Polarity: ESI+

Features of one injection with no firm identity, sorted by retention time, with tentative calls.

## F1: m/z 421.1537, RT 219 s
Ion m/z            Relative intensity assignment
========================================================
207.0920           9999               C14H11N2+
269.1750           4377
229.1439           2269
339.1612           1747               C22H19N4+ loss of H3ClN2O
208.0956           1671
235.0980           1654               C14H11N4+
169.0529           1404               C8H10ClN2+
177.1277           1229               C12H17O+
206.0838           1123               C14H10N2+•
116.0708           1122
159.1169           1084               C12H15+
192.0811           1064               C14H10N+
195.1380           1056
351.2522           1053
Annotation: Likely Losartan Carboxaldehyde, CCCCc1nc(Cl)c(C=O)n1Cc1ccc(-c2ccccc2-c2nn[nH]n2)cc1 or a close isomer (C22H21ClN6O, [M+H]+). Confidence 0.81.
Candidates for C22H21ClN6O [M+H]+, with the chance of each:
- Losartan Carboxaldehyde, CCCCc1nc(Cl)c(C=O)n1Cc1ccc(-c2ccccc2-c2nn[nH]n2)cc1, p=40%
- something else, p=60%

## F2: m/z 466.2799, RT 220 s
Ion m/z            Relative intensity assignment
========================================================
154.0500           9999               C7H8NO3+
136.0397           4831               C7H6NO2+
125.0964           4436               C8H13O+
189.1126           4233               C9H17O4+
97.1013            3359               C7H13+
277.2162           2973               C18H29O2+
71.0858            2846               C5H11+
161.1325           2049               C12H17+
95.0855            1653               C7H11+
99.0803            1583               C6H11O+
81.0701            1548               C6H9+
107.0857           1396               C8H11+
83.0857            1315               C6H11+
151.1119           1284               C10H15O+
Annotation: Ion C25H40NO7+, likely [M+H]+ of C25H39NO7; structure open. Confidence 0.76.

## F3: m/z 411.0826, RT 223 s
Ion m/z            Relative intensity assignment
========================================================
411.0825           9999               C20H15N2O8+ (precursor)
393.0719           6464               C20H13N2O7+ loss of H2O
166.0501           1727               C8H8NO3+
116.0708           1409
375.0616           1293               C20H11N2O6+ loss of 2 H2O
394.0742           1188
334.0712           1137               C19H12NO5+ loss of CH3NO3
86.0966            1045
319.0724           1002               C18H11N2O4+ loss of C2H4O4
347.0669           884                C19H11N2O5+ loss of CH2O2 + H2O
376.0661           717
178.0499           702                C9H8NO3+
331.0722           701                C19H11N2O4+ loss of CH4O4
141.9730           666
Annotation: Ion formula probably C20H15N2O8+. Confidence 0.80.
Candidates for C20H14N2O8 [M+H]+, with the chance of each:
- O=C1C=C(Nc2ccc(O)c(C(=O)O)c2)C(=O)C=C1Nc1ccc(O)c(C(=O)O)c1, p=14%
- O=C(O)c1cc(C(=O)O)cc(C2=CNN(c3cc(C(=O)O)cc(C(=O)O)c3)C=C2)c1, p=3%
- something else, p=83%

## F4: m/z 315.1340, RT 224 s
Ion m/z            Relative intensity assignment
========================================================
212.2012           9999
227.1180           6264               C14H15N2O+ loss of C3H4O3
255.1126           4633               C15H15N2O2+ loss of C2H4O2
229.1335           4021               C14H17N2O+ loss of C3H2O3
269.1287           3449               C16H17N2O2+ loss of CH2O2
287.1388           3220               C16H19N2O3+ loss of CO
86.0965            3198               C5H12N+
297.1233           3032               C17H17N2O3+ loss of H2O
289.1548           2181
257.1284           2090               C15H17N2O2+ loss of C2H2O2
299.1389           1821
213.2044           1577
132.1023           1377
271.1440           1328               C16H19N2O2+ loss of CO2
Annotation: Ion formula probably C17H19N2O4+. A better scan would help confirm this. Confidence 0.84.

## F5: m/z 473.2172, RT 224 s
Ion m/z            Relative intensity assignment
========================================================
95.0492            9999               C6H7O+
81.0337            6489               C5H5O+
185.0964           3501               C13H13O+
199.1124           2956               C14H15O+
119.0858           2724               C9H11+
95.0856            2236               C7H11+
157.1013           2108               C12H13+
177.0913           2102               C11H13O2+
109.0649           2081               C7H9O+
173.0963           2020               C12H13O+
171.0806           1976               C12H11O+
223.1117           1968               C16H15O+
105.0700           1960               C8H9+
147.0808           1875               C10H11O+
Annotation: Ion C26H33O8+, likely [M+H]+ of C26H32O8; structure open. Confidence 0.85.
Candidates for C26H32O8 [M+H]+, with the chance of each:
- deoxylimonoic acid, CC1=C2CC(=O)OC(c3ccoc3)C2(C)CCC1C12COC(=O)CC1OC(C)(C)C2CC(=O)O, p=26%
- C=C1C2CCC3(C)C(c4ccoc4)OC(=O)CC13OC1CC(=O)OC(C)(C)C(C(=O)OC)C12C, p=6%
- CC1(C)OC2CC(=O)OCC23C1CC(=O)C1(C)C3CCC2(C)C(c3ccoc3)OC(=O)CC21O, p=4%
- C=C1C2CCC3(C)C(c4ccoc4)OC(=O)CC13OC1CC(=O)C(C)(C)C(C(O)C(=O)O)C12C, p=4%
- something else, p=60%

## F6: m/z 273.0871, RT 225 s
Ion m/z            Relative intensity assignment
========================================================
273.0870           9999               C14H13N2O4+ (precursor)
255.0764           4538               C14H11N2O3+ loss of H2O
189.0552           987                C11H9O3+ loss of C3H4N2O
227.0816           770                C13H11N2O2+ loss of CH2O2
256.0803           668
221.1536           572
90.9767            470
257.0921           453
86.0965            418
199.0873           400                C12H11N2O+ loss of C2H2O3
185.1327           390
257.1745           367
240.0531           352
175.1484           260
Annotation: Ion C14H13N2O4+, likely [M+H]+ of C14H12N2O4; structure open. Confidence 0.84.

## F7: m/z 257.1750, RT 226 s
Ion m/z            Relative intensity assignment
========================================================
221.1536           9999               C14H21O2+ loss of 2 H2O
257.1748           6957               C14H25O4+ (precursor)
175.1484           6469               C13H19+ loss of CH6O4
185.1329           6386               C14H17+ loss of H8O4
95.0856            5810               C7H11+
81.0700            4326               C6H9+
161.1325           3342               C12H17+ loss of C2H8O4
119.0859           3239               C9H11+
203.1435           3169               C14H19O+ loss of 3 H2O
133.1013           3083               C10H13+
193.1597           2773               C13H21O+ loss of CH2O2 + H2O
107.0858           2573               C8H11+
109.0652           2499               C7H9O+
135.1174           2481               C10H15+
Annotation: Tentatively the lipid FA 14:2;O2 (C14H24O4, [M+H]+). Confidence 0.64.

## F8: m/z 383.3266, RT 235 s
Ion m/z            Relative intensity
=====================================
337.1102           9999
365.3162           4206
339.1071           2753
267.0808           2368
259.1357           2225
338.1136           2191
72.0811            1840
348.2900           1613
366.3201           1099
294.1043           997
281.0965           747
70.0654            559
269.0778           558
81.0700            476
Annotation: Ion formula C22H43N2O3+; adduct and structure open. A better scan would help confirm this.
